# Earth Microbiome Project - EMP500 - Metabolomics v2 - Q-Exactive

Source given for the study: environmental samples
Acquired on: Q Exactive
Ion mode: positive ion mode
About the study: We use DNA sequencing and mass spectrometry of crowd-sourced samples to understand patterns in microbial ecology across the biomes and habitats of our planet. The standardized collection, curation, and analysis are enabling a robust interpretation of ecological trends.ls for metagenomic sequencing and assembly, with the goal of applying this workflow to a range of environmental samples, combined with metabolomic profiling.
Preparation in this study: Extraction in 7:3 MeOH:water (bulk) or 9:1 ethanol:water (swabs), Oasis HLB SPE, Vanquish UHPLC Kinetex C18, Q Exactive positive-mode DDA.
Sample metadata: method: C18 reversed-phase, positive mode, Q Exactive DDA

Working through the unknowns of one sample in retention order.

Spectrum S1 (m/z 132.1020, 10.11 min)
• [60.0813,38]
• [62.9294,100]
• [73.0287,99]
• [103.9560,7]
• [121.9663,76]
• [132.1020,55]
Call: Ion C6H14NO2+, likely [M]+ of C6H14NO2; structure open.

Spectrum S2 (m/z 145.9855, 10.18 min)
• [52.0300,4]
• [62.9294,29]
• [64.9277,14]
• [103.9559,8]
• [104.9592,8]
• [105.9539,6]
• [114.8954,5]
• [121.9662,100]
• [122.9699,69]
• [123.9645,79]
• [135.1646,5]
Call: Reads as inorganic or metal-containing ion. Confidence 0.80.

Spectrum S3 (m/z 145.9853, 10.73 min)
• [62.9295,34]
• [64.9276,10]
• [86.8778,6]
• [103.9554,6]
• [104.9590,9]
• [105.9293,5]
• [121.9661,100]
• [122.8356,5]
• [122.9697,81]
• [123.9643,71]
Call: Reads as inorganic or metal-containing ion. Confidence 0.80.

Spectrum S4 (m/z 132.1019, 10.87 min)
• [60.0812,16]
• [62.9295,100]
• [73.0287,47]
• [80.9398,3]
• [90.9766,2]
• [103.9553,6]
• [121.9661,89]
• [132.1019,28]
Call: Ion C6H14NO2+, likely [M]+ of C6H14NO2; structure open. Some main peaks are unassigned, so the spectrum may be mixed.

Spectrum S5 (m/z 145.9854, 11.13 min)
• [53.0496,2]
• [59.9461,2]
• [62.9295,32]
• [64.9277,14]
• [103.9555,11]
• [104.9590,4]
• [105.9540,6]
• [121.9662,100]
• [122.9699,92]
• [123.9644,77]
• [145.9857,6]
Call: Reads as inorganic or metal-containing ion. Confidence 0.80.

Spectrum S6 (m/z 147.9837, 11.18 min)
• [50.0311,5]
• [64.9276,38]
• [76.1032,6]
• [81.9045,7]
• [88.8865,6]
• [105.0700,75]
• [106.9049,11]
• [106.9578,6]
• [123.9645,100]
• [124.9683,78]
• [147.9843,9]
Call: Reads as inorganic or metal-containing ion. Confidence 0.80.

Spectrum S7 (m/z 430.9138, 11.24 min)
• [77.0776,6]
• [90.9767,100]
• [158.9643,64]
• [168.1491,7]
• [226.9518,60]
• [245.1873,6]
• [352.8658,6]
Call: Probably not a sample metabolite as such: salt cluster ion, C6H6O12Na7+. Confidence 0.84.

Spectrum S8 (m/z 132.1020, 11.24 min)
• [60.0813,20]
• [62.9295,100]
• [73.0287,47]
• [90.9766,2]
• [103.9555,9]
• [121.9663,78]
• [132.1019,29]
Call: Ion C6H14NO2+, likely [M]+ of C6H14NO2; structure open. Some main peaks are unassigned, so the spectrum may be mixed.

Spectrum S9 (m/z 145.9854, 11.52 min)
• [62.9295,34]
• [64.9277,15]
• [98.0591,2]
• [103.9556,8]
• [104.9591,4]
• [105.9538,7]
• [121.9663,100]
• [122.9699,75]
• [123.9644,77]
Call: Reads as inorganic or metal-containing ion. Confidence 0.80.

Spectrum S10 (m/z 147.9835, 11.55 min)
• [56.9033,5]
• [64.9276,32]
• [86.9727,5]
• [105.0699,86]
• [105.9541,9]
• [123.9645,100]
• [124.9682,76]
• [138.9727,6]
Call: Reads as inorganic or metal-containing ion. Confidence 0.80.

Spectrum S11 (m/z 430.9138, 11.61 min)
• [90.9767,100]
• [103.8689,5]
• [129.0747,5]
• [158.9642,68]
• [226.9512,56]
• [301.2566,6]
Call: Probably not a sample metabolite as such: salt cluster ion, C6H6O12Na7+. Confidence 0.84.

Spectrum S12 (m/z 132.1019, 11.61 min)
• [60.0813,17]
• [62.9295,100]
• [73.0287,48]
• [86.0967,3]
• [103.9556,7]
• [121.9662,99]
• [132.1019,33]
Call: Ion C6H14NO2+, likely [M]+ of C6H14NO2; structure open. Some main peaks are unassigned, so the spectrum may be mixed.

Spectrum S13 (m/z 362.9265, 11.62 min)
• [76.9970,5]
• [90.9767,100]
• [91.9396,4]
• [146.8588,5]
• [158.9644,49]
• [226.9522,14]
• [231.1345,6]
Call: Probably not a sample metabolite as such: salt cluster ion, C5H5O10Na6+. Confidence 0.94.

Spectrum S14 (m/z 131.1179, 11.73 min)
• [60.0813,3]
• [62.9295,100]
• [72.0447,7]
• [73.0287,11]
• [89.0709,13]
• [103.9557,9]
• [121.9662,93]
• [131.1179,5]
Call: Ion formula C6H15N2O+; adduct and structure open. Another ion of the same compound would help confirm this. Some main peaks are unassigned, so the spectrum may be mixed.

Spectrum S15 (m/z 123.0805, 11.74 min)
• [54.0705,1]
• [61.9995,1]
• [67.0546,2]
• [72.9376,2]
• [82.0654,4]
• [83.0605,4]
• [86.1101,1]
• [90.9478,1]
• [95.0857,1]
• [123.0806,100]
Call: Best ion formula, uncertain: C8H11O+. This scan alone may not settle the call.

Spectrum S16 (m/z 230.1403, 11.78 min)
• [56.9070,2]
• [58.0656,3] C3H8N+
• [70.9349,2]
• [74.9627,2]
• [92.0738,2]
• [107.0603,2] C6H7N2+
• [124.0864,4] C6H10N3+
• [148.0869,31] C8H10N3+
• [189.1135,3] C10H13N4+
• [230.1402,100] C12H16N5+ (precursor)
Call: Ion C12H16N5+, likely [M+H]+ of C12H15N5; structure open. Class: Diazines. Confidence 0.89.
Chance of each structure for C12H15N5 [M+H]+: Cc1cc(Nc2nc(C)cc(C)n2)nc(C)n1 (in silico) (6%); Cc1cc(C)nc(Nc2nc(C)cc(C)n2)n1 (5%); Cc1cc(Nc2cc(C)nc(C)n2)nc(C)n1 (4%); something else (85%)

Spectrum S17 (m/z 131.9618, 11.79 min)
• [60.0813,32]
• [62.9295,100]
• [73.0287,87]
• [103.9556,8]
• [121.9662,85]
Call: Reads as inorganic or metal-containing ion. This scan alone may not settle the call. Confidence 0.78.

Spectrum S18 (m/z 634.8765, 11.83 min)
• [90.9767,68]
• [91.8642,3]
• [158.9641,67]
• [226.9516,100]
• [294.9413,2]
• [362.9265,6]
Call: Reads as inorganic or metal-containing ion. Confidence 0.80.

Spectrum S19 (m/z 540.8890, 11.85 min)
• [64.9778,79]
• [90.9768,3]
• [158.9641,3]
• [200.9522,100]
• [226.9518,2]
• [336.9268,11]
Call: Reads as inorganic or metal-containing ion. Confidence 0.80.
